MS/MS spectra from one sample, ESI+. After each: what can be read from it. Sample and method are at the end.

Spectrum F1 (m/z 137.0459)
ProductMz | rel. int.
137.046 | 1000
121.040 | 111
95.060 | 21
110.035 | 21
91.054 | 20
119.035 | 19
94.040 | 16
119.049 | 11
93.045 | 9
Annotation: C5H5N4O+; most likely C5H4N4O as [M+H]+. No structure assigned. Observed at 25 s.

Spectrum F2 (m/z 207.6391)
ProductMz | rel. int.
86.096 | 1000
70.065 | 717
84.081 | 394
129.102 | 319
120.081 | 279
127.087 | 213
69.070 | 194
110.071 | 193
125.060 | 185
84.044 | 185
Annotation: Unknown. Observed at 31 s.

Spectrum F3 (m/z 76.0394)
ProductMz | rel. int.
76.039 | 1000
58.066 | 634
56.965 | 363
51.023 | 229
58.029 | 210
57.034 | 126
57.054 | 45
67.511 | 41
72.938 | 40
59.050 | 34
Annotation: Ion formula C2H6NO2+; adduct and structure open. Possibly formed in the source. Much of the strong signal is not assigned to this ion. Observed at 34 s.

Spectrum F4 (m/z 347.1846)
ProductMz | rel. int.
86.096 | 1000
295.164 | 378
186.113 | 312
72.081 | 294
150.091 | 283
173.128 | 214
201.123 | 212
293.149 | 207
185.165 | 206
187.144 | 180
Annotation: Fragments with one fitting formula: 86.096 C5H12N+, 72.081 C4H10N+. Often a marker: 86.096 (leucine or isoleucine immonium); isomers are possible. Observed at 36 s.

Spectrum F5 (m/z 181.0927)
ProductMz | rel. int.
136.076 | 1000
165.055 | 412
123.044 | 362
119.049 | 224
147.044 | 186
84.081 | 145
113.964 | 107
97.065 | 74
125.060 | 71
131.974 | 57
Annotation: No annotation. Observed at 36 s.

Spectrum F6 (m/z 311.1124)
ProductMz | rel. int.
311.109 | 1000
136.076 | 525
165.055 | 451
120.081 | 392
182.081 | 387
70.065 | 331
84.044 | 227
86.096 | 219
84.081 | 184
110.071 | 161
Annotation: Mass differences fit C6H10O4 to 165.055. Fragments with one fitting formula: 120.081 C8H10N+, 86.096 C5H12N+, 84.081 C5H10N+, 84.044 C4H6NO+, 70.065 C4H8N+. Often a marker: 120.081 (phenylalanine immonium), 86.096 (leucine or isoleucine immonium), 84.081 (lysine or pipecolate immonium); isomers are possible. Observed at 40 s.

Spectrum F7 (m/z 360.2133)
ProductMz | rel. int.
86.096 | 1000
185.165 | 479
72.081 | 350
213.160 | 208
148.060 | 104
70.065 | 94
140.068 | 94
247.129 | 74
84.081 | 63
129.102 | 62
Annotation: Tentatively Leu-Val-Glu, CC(C)CC(N)C(=O)NC(C(=O)NC(CCC(=O)O)C(=O)O)C(C)C or a related isomer (C16H29N3O6, [M+H]+). Class: Polypeptides. Estimated probability 0.50. Observed at 44 s.
Possible structures for C16H29N3O6 [M+H]+ (probability): Leu-Val-Glu, CC(C)CC(N)C(=O)NC(C(=O)NC(CCC(=O)O)C(=O)O)C(C)C (0.08); Val-Leu-Glu, CC(C)CC(NC(=O)C(N)C(C)C)C(=O)NC(CCC(=O)O)C(=O)O (0.06); none of these (0.86)
Annotated peaks: 247.129 C10H19N2O5+; 213.160 C11H21N2O2+; 185.165 C10H21N2O+; 148.060 C5H10NO4+; 129.102 C6H13N2O+; 86.096 C5H12N+; 84.081 C5H10N+; 72.081 C4H10N+; 70.065 C4H8N+

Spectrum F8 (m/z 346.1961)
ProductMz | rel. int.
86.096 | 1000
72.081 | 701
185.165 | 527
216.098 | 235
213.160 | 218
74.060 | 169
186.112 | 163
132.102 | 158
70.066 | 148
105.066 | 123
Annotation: C15H28N3O6+; most likely C15H27N3O6 as [M+H]+. No structure assigned. Class: Polypeptides. Estimated probability 0.96. Observed at 48 s.
Possible structures for C15H27N3O6 [M+H]+ (probability): Val-Leu-Asp, CC(C)CC(NC(=O)C(N)C(C)C)C(=O)NC(CC(=O)O)C(=O)O (0.11); Val-Ile-Asp, CCC(C)C(NC(=O)C(N)C(C)C)C(=O)NC(CC(=O)O)C(=O)O (0.05); Leu-Val-Asp, CC(C)CC(N)C(=O)NC(C(=O)NC(CC(=O)O)C(=O)O)C(C)C (0.03); none of these (0.81)
Annotated peaks: 216.098 C8H14N3O4+; 213.160 C11H21N2O2+; 186.112 C9H16NO3+; 185.165 C10H21N2O+; 132.102 C6H14NO2+; 105.066 C3H9N2O2+; 86.096 C5H12N+; 74.060 C3H8NO+; 72.081 C4H10N+; 70.066 C4H8N+

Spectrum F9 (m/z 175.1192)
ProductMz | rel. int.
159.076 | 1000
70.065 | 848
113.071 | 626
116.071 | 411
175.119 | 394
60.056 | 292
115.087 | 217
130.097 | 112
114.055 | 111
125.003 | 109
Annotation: Ion formula C6H15N4O2+; adduct and structure open. Class: Carboxylic acids and derivatives. Estimated probability 1.00. Observed at 48 s.
Annotated peaks: 175.119 C6H15N4O2+ (precursor); 130.097 C5H12N3O+; 116.071 C5H10NO2+; 115.087 C5H11N2O+; 114.055 C5H8NO2+; 113.071 C5H9N2O+; 70.065 C4H8N+

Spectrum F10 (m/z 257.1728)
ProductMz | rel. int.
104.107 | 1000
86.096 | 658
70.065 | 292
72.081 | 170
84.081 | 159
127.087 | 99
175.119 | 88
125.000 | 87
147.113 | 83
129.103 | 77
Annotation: Fragments with one fitting formula: 104.107 C5H14NO+, 86.096 C5H12N+, 84.081 C5H10N+, 72.081 C4H10N+, 70.065 C4H8N+. Often a marker: 104.107 (choline), 84.081 (lysine or pipecolate immonium), 70.065 (proline immonium); isomers are possible. Observed at 49 s.

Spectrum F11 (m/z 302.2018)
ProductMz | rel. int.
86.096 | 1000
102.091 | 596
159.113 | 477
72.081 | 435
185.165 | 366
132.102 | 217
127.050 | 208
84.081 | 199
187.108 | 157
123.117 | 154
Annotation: Fragments with one fitting formula: 123.117 C9H15+, 86.096 C5H12N+, 84.081 C5H10N+, 72.081 C4H10N+. Often a marker: 86.096 (leucine or isoleucine immonium), 84.081 (lysine or pipecolate immonium); isomers are possible. Observed at 51 s.

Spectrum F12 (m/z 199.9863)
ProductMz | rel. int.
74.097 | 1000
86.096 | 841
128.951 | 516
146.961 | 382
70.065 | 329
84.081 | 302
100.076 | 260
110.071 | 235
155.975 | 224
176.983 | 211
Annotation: Reads as inorganic or metal-containing ion. This scan alone may not settle the call. Estimated probability 0.68. Observed at 54 s.

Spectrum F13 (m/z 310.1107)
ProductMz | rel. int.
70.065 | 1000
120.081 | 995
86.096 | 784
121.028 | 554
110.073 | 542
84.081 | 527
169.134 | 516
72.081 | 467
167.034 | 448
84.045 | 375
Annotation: [M+H]+ of C11H19NO9; probably N-acetylneuraminate, CC(=O)NC1C(O)CC(O)(C(=O)O)OC1C(O)C(O)CO or a near isomer. Class: Organooxygen compounds. Estimated probability 0.82. Observed at 55 s.
Possible structures for C11H19NO9 [M+H]+ (probability): N-acetylneuraminate, CC(=O)NC1C(O)CC(O)(C(=O)O)OC1C(O)C(O)CO (0.42); Aceneuramic acid, CC(=O)NC(C(O)CC(=O)C(=O)O)C(O)C(O)C(O)CO (0.17); CC(=O)NC(C(O)C(O)CO)C1OC(O)(C(=O)O)CC1O (0.08); CC(=O)NC1C(O)CC2(OC1C(O)C(O)CO)OC2(O)O (0.07); CC(=O)NC1C(C(=O)O)OC(C(O)C(O)CO)C(O)C1O (0.04); none of these (0.22)
Annotated peaks: 167.034 C8H7O4+; 121.028 C7H5O2+; 120.081 C8H10N+; 86.096 C5H12N+; 84.081 C5H10N+; 84.045 C4H6NO+; 72.081 C4H10N+; 70.065 C4H8N+

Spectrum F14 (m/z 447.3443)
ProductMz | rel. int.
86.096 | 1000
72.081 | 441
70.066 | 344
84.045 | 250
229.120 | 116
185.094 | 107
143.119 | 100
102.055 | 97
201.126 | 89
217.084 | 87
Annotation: Fragments with one fitting formula: 143.119 C7H15N2O+, 102.055 C4H8NO2+, 86.096 C5H12N+, 84.045 C4H6NO+, 72.081 C4H10N+, 70.066 C4H8N+. Often a marker: 86.096 (leucine or isoleucine immonium), 84.045 (glutamate or glutamine fragment), 70.066 (proline immonium); isomers are possible. Observed at 55 s.

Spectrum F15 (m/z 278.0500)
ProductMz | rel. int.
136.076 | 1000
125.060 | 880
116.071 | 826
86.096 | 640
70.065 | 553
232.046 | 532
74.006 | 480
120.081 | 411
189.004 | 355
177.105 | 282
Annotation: C10H16NO4S2+; most likely C10H15NO4S2 as [M+H]+. No structure assigned. Class: Carboxylic acids and derivatives. Estimated probability 0.78. Observed at 60 s.
Possible structures for C10H15NO4S2 [M+H]+ (probability): NC(CSSCC1C(=O)CCCC1=O)C(=O)O (in silico) (0.15); none of these (0.85)
Annotated peaks: 232.046 C9H14NO2S2+; 189.004 C7H9O2S2+; 136.076 C8H10NO+; 125.060 C7H9O2+; 120.081 C8H10N+; 116.071 C5H10NO2+; 86.096 C5H12N+; 74.006 C2H4NS+; 70.065 C4H8N+

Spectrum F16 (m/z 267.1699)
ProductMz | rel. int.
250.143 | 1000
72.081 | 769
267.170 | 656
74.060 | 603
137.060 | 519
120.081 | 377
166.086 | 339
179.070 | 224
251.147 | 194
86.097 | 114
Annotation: [M+H]+ of C14H22N2O3; best candidate, uncertain: COc1cc(CCC(=O)NCCCCN)ccc1O. Class: Phenols. Estimated probability 0.51. Observed at 66 s.
Possible structures for C14H22N2O3 [M+H]+ (probability): COc1cc(CCC(=O)NCCCCN)ccc1O (0.51); COc1ccc(CCC(=O)NCCCCN)cc1O (in silico) (0.04); none of these (0.45)
Annotated peaks: 267.170 C14H23N2O3+ (precursor); 250.143 C14H20NO3+; 179.070 C10H11O3+; 166.086 C9H12NO2+; 137.060 C8H9O2+; 120.081 C8H10N+; 86.097 C5H12N+; 74.060 C3H8NO+; 72.081 C4H10N+

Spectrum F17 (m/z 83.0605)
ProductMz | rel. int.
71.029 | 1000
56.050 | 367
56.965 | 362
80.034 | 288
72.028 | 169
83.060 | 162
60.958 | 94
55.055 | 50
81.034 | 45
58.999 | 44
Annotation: Ion formula probably C4H7N2+. This scan alone may not settle the call. Much of the strong signal is not assigned to this ion. Observed at 74 s.

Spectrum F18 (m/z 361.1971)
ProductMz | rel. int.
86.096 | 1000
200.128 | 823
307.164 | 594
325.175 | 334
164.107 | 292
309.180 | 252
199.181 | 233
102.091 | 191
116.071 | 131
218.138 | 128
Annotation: C16H29N2O7+; most likely C16H28N2O7 as [M+H]+. No structure assigned. Class: Carboxylic acids and derivatives. Estimated probability 0.88. Observed at 83 s.
Annotated peaks: 325.175 C16H25N2O5+; 307.164 C16H23N2O4+; 218.138 C10H20NO4+; 200.128 C10H18NO3+; 199.181 C11H23N2O+; 164.107 C10H14NO+; 116.071 C5H10NO2+; 102.091 C5H12NO+; 86.096 C5H12N+

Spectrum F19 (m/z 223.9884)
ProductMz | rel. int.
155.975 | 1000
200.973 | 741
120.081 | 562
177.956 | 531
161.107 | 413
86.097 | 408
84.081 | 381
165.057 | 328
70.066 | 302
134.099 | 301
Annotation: Reads as inorganic or metal-containing ion. This scan alone may not settle the call. Estimated probability 0.78. Observed at 89 s.

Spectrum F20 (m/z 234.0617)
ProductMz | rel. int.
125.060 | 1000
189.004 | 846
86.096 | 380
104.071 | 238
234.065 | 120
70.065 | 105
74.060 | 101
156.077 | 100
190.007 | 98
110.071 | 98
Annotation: Ranked ion formulas (unconfirmed): C9H16NO2S2+ (score 0.51, explains 76%); C8H12NO7+ (score 0.37, explains 71%). The first would be C9H15NO2S2 as [M+H]+. Assuming C9H16NO2S2+: fragments: 189.004 C7H9O2S2+, 125.060 C7H9O2+, 104.071 C4H10NO2+, 86.096 C5H12N+, 74.060 C3H8NO+, 70.065 C4H8N+. Mass differences fit C2H7N to 189.004. Observed at 91 s.

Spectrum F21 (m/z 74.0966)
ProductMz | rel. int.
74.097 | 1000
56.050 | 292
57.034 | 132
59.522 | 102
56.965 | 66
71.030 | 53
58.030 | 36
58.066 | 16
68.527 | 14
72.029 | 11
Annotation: Ion formula probably C4H12N+. Observed at 94 s.

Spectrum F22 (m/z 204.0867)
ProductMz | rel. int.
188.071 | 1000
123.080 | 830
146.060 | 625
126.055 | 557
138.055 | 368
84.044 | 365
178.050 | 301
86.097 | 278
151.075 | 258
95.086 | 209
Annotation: Ion formula probably C8H14NO5+. Observed at 97 s.

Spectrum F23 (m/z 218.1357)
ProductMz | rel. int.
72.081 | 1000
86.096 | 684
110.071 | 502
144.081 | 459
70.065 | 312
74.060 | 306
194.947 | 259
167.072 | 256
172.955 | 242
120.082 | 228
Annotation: Unassigned. Observed at 98 s.

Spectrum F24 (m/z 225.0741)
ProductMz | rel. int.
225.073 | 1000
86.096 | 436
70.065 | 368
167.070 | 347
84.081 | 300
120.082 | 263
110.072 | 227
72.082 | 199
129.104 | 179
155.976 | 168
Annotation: Fragments with one fitting formula: 120.082 C8H10N+, 72.082 C4H10N+, 70.065 C4H8N+. Often a marker: 120.082 (phenylalanine immonium), 70.065 (proline immonium); isomers are possible. Observed at 99 s.

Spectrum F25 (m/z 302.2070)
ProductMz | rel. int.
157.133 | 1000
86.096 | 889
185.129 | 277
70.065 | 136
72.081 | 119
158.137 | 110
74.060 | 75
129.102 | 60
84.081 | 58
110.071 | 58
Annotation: Tentatively Ala-Ile-Val, CCC(C)C(NC(=O)C(C)N)C(=O)NC(C(=O)O)C(C)C or a related isomer (C14H27N3O4, [M+H]+). Estimated probability 0.56. Observed at 103 s.
Possible structures for C14H27N3O4 [M+H]+ (probability): Ala-Ile-Val, CCC(C)C(NC(=O)C(C)N)C(=O)NC(C(=O)O)C(C)C (0.56); Ala-Leu-Val, CC(C)CC(NC(=O)C(C)N)C(=O)NC(C(=O)O)C(C)C (0.06); none of these (0.38)
Annotated peaks: 185.129 C9H17N2O2+; 157.133 C8H17N2O+; 129.102 C6H13N2O+; 110.071 C5H8N3+; 86.096 C5H12N+; 84.081 C5H10N+; 74.060 C3H8NO+; 72.081 C4H10N+; 70.065 C4H8N+

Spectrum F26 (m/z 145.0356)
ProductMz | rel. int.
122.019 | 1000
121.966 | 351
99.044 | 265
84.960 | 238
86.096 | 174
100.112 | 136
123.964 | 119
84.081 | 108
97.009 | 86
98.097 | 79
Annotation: No confident match or formula. Observed at 107 s.

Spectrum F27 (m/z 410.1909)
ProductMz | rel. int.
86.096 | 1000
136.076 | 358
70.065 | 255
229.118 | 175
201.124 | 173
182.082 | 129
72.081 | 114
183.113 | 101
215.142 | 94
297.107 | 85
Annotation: Tentatively Ile-Asp-Tyr, CCC(C)C(N)C(=O)NC(CC(=O)O)C(=O)NC(Cc1ccc(O)cc1)C(=O)O or a related isomer (C19H27N3O7, [M+H]+). Class: Polypeptides. Estimated probability 0.52. Observed at 109 s.
Possible structures for C19H27N3O7 [M+H]+ (probability): Ile-Asp-Tyr, CCC(C)C(N)C(=O)NC(CC(=O)O)C(=O)NC(Cc1ccc(O)cc1)C(=O)O (0.37); Leu-Asp-Tyr, CC(C)CC(N)C(=O)NC(CC(=O)O)C(=O)NC(Cc1ccc(O)cc1)C(=O)O (0.08); none of these (0.55)
Annotated peaks: 297.107 C13H17N2O6+; 229.118 C10H17N2O4+; 215.142 C15H19O+; 201.124 C9H17N2O3+; 183.113 C9H15N2O2+; 182.082 C9H12NO3+; 136.076 C8H10NO+; 86.096 C5H12N+; 72.081 C4H10N+; 70.065 C4H8N+

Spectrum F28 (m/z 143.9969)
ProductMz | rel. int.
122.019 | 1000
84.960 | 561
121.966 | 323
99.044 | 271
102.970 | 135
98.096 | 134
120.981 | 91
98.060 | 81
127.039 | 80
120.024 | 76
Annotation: Not annotated. Observed at 110 s.

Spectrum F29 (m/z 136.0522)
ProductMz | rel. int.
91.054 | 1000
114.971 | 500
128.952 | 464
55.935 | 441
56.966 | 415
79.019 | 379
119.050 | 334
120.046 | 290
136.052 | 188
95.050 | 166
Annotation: Fragments with one fitting formula: 95.050 C6H7O+, 91.054 C7H7+, 79.019 C5H3O+. Often a marker: 91.054 (benzyl or tropylium); isomers are possible. Observed at 111 s.

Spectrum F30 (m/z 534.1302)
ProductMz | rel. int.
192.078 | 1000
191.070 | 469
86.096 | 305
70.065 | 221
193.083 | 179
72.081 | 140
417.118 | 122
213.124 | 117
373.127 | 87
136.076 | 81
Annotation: Fragments with one fitting formula: 86.096 C5H12N+, 72.081 C4H10N+, 70.065 C4H8N+. Often a marker: 86.096 (leucine or isoleucine immonium), 70.065 (proline immonium); isomers are possible. Observed at 121 s.

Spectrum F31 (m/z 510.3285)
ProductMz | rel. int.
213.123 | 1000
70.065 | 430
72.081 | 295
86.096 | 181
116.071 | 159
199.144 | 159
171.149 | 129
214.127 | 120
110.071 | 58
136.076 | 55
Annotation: Tentatively CC(C)C(N)C(=O)NC(C(=O)NC(C(=O)N1CCCC1C(=O)N1CCCC1C(=O)O)C(C)C)C(C)C or a related isomer (C25H43N5O6, [M+H]+). Class: Polypeptides. Estimated probability 0.65. Observed at 122 s.
Possible structures for C25H43N5O6 [M+H]+ (probability): CC(C)C(N)C(=O)NC(C(=O)NC(C(=O)N1CCCC1C(=O)N1CCCC1C(=O)O)C(C)C)C(C)C (0.65); none of these (0.35)
Annotated peaks: 213.123 C10H17N2O3+; 199.144 C10H19N2O2+; 171.149 C9H19N2O+; 136.076 C8H10NO+; 116.071 C5H10NO2+; 110.071 C5H8N3+; 86.096 C5H12N+; 72.081 C4H10N+; 70.065 C4H8N+

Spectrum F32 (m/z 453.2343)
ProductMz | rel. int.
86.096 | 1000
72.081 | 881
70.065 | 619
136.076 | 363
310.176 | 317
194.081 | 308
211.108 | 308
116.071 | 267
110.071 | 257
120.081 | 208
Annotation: Ion formula probably C19H34N4NaO7+. This ion alone may not settle the call. Estimated probability 0.63. Observed at 123 s.
Annotated peaks: 194.081 C10H12NO3+; 136.076 C8H10NO+; 120.081 C8H10N+; 116.071 C5H10NO2+; 110.071 C5H8N3+; 86.096 C5H12N+; 72.081 C4H10N+; 70.065 C4H8N+

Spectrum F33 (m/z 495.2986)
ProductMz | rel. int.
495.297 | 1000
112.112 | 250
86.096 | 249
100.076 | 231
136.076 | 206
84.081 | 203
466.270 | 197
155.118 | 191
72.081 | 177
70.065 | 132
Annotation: C28H39N4O4+; most likely C28H38N4O4 as [M+H]+. No structure assigned. Estimated probability 0.79. Observed at 124 s.
Possible structures for C28H38N4O4 [M+H]+ (probability): O=C1CC2NCCCNCCCCN(CCCN1)C(=O)CCc1ccc(O)c(c1)Oc1ccc2cc1 (in silico) (0.17); none of these (0.83)
Annotated peaks: 495.297 C28H39N4O4+ (precursor); 466.270 C27H36N3O4+; 155.118 C8H15N2O+; 136.076 C8H10NO+; 112.112 C7H14N+; 100.076 C5H10NO+; 86.096 C5H12N+; 84.081 C5H10N+; 72.081 C4H10N+; 70.065 C4H8N+

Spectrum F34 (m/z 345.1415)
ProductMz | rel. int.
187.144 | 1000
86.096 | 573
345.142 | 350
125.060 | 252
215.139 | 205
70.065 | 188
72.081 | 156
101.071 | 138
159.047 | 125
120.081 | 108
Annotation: Ion formula probably C16H22N2NaO5+. This ion alone may not settle the call. Estimated probability 0.53. Observed at 129 s.
Annotated peaks: 345.142 C16H22N2NaO5+ (precursor); 187.144 C9H19N2O2+; 125.060 C7H9O2+; 120.081 C8H10N+; 101.071 C4H9N2O+; 86.096 C5H12N+; 72.081 C4H10N+; 70.065 C4H8N+

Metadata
Sample origin: Mus musculus
Mass spectrometer: Q Exactive
Method: RPLC positive mode Q Exactive
Medium: high-fat diet
Health: obstructive sleep apnea model
Treatment: intermittent hypoxia and hypercapnia
Time: age 12 weeks
Material: feces
Genotype: Ldlr knockout
Title: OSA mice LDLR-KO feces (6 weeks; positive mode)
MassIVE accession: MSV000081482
